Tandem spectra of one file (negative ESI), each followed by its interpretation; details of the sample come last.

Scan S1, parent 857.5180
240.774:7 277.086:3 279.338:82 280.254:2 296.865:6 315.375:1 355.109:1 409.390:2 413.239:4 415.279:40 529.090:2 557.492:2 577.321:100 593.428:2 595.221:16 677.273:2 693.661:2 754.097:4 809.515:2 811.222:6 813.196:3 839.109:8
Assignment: Ion formula probably C45H78O13P-. Retention time: 88.1 min. Energy setting: 35.

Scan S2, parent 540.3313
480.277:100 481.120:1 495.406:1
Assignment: Ion formula C25H51NO9P-; adduct and structure open. This scan alone may not settle the call. Retention time: 88.2 min. Energy setting: 35.

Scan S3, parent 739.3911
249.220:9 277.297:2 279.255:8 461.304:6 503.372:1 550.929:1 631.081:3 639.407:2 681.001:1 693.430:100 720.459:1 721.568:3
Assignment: Ion formula probably C38H59O14-. This scan alone may not settle the call. Much of the strong signal is not assigned to this ion. Retention time: 88.2 min. Energy setting: 35.

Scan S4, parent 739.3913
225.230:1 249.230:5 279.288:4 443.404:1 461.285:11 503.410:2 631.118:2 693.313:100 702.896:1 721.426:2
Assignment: Ion formula probably C38H59O14-. This scan alone may not settle the call. Much of the strong signal is not assigned to this ion. Retention time: 88.2 min. Energy setting: 35.

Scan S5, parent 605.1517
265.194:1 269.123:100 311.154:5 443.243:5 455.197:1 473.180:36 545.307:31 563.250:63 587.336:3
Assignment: Ion formula C28H29O15-; adduct and structure open. This scan alone may not settle the call. Retention time: 88.2 min. Energy setting: 35.

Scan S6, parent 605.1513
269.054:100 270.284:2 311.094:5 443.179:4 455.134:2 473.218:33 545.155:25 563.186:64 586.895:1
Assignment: Ion formula C28H29O15-; adduct and structure open. This scan alone may not settle the call. Retention time: 88.3 min. Energy setting: 35.

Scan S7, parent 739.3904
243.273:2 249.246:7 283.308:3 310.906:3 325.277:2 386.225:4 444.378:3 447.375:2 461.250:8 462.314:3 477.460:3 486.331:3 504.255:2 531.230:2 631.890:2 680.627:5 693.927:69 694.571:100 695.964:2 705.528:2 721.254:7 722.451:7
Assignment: Ion formula probably C38H59O14-. This scan alone may not settle the call. Much of the strong signal is not assigned to this ion. Retention time: 88.3 min. Energy setting: 35.

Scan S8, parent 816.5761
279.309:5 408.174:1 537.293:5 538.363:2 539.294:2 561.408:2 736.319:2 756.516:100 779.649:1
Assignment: Ion formula probably C44H83NO10P-. Retention time: 88.4 min. Energy setting: 35.

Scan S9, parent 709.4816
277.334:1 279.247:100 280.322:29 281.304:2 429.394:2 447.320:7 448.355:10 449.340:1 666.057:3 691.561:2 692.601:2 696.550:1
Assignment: Ion formula C40H70O8P-; adduct and structure open. This scan alone may not settle the call. Retention time: 88.4 min. Energy setting: 35.

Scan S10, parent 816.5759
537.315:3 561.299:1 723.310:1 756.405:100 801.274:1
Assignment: Ion formula probably C44H83NO10P-. Much of the strong signal is not assigned to this ion. Retention time: 88.5 min. Energy setting: 35.

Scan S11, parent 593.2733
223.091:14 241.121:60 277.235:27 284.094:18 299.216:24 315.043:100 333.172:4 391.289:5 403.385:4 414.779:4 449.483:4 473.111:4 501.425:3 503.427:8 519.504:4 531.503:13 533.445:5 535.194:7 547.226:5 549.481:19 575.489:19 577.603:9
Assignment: A weak lead: LPI 18:3, C27H47O12P, [M-H]-. Estimated probability 0.62. Retention time: 88.5 min. Energy setting: 35.

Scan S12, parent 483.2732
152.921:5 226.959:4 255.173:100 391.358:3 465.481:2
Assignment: Ion formula probably C22H44O9P-. Estimated probability 0.84. Retention time: 88.5 min. Energy setting: 35.

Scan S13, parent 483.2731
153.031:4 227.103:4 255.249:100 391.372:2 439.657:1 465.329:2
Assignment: Ion formula probably C22H44O9P-. This scan alone may not settle the call. Much of the strong signal is not assigned to this ion. Retention time: 88.6 min. Energy setting: 35.

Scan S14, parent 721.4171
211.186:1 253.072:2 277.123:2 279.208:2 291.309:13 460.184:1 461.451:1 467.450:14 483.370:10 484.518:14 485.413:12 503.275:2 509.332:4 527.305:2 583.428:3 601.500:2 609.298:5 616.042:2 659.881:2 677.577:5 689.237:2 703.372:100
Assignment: Ion formula probably C39H61O12-. Much of the strong signal is not assigned to this ion. Retention time: 88.6 min. Energy setting: 35.

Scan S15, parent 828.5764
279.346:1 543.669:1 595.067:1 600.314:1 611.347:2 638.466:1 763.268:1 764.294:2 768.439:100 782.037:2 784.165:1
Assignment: Ion formula probably C45H83NO10P-. Much of the strong signal is not assigned to this ion. Retention time: 88.6 min. Energy setting: 35.

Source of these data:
Listed for the study as a whole: Petroselinum crispum, blank sample
MS platform: LTQ-FT (Thermo Fisher Scientific)
Run details: tissue: shoot; cultivar: Paramount; treatment: greenhouse grown, 34S labeled; organism: Petroselinum crispum
Title: LC-MS analysis of parsley
